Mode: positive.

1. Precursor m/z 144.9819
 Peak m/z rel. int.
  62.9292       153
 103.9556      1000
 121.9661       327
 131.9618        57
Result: Likely inorganic or metal-containing ion. tR 797 s.

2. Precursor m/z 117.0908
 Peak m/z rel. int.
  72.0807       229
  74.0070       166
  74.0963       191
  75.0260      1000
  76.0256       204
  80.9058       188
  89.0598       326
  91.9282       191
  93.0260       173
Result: The ion is C6H13O2+. May be an in-source fragment. Much of the strong signal is not assigned to this ion. tR 802 s.

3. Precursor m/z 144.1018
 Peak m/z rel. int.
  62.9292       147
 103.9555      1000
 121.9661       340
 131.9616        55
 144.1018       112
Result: Ion formula probably C7H14NO2+. Much of the strong signal is not assigned to this ion. tR 797 s.

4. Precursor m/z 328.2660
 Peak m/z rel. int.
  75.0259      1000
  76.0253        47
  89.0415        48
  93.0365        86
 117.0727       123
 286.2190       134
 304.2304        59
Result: Mass differences fit C3H6 to 286.2190. Candidate ion formulas, none certain: C19H38NOS+, score 0.35. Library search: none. tR 809 s.

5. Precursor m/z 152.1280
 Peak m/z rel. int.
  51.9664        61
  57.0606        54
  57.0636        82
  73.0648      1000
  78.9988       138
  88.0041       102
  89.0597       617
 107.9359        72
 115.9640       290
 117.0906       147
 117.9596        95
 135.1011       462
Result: Tentatively 2-(2-Ethoxyethoxy)ethanol, CCOCCOCCO (C6H14O3, [M+NH4]+). Likely class: Organooxygen compounds. tR 800 s.
Assigned peaks: 135.1011 C6H15O3+ (NH3 lost) | 117.0906 C6H13O2+ (H2O + NH3 lost) | 89.0597 C4H9O2+ (C2H9NO lost) | 73.0648 C4H9O+ (C2H9NO2 lost)
Structure candidates for C6H14O3 [M+NH4]+, most likely first: 2-(2-Ethoxyethoxy)ethanol, CCOCCOCCO 0.64 | none of these 0.36

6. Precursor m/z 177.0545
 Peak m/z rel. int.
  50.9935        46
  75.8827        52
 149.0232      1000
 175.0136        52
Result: The ion is C10H9O3+. tR 797 s.
Assigned peaks: 149.0232 C8H5O3+ (C2H4 lost)
Structure candidates, most likely first: Monoethyl phthalate, CCOC(=O)c1ccccc1C(=O)O as [M+H-H2O]+ 0.30 | 1a-methyl-7aH-oxireno[2,3-b]chromen-7-one, CC12Oc3ccccc3C(=O)C1O2 as [M+H]+ 0.09 | 2-ethoxybicyclo[4.2.0]octa-1(6),2,4-triene-7,8-dione, CCOc1cccc2c(=O)c(=O)c12 as [M+H]+ 0.03 | none of these 0.58

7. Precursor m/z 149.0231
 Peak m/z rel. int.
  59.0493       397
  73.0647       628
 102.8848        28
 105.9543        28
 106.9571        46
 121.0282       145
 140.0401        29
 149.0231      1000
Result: Ion formula probably C8H5O3+. This scan alone may not settle the call. tR 807 s.

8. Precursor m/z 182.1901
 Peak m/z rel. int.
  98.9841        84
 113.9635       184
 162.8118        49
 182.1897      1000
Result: Ion formula probably C12H24N+. tR 796 s.

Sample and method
Organisms in the study include: Aspergillaceae sp., Meruliaceae sp.
MS platform: Q Exactive Plus
Study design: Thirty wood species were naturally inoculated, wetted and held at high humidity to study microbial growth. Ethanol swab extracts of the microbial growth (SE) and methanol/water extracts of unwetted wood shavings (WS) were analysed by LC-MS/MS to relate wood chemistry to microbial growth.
Run details: extract: ethanol swab extract; method: reverse phase LC-MS/MS, Q Exactive Plus; material: surface swab of wetted wood coupon (microbial growth)
Data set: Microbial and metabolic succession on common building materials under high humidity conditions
